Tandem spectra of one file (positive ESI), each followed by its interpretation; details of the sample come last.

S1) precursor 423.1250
vs (over 50%) at m/z 291.088.
m (4 to 15%) at m/z 129.057; 139.038; 162.063; 165.089; 169.051; 221.083; 223.097; 253.075; 292.076.
Interpretation: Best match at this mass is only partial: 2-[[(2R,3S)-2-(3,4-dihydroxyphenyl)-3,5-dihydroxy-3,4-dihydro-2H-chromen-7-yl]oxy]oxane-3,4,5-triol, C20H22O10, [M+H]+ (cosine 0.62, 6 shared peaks). Retention time: 120 s.

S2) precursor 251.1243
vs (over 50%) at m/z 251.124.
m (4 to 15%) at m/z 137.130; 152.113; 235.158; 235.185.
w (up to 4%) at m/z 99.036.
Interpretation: Ion formula probably C12H20NaO4+. Retention time: 340 s.

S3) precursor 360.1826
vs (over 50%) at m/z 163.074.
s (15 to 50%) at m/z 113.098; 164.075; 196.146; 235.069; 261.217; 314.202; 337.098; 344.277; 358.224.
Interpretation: Ion formula probably C20H26NO5+. This scan alone may not settle the call. Much of the strong signal is not assigned to this ion. Retention time: 360 s.

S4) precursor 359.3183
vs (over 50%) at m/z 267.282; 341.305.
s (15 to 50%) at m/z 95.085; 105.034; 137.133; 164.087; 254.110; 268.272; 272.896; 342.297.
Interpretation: By mass alone: 137.133 C10H17+, 95.085 C7H11+. Retention time: 471 s.

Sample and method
Instrument: maXis
Study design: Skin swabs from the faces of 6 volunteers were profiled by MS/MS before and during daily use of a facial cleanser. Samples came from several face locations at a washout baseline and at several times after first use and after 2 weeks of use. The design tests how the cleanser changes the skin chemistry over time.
Run details: run type: blank
Study: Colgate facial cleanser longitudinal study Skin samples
Keywords: Facial cleanser, skin, temporal
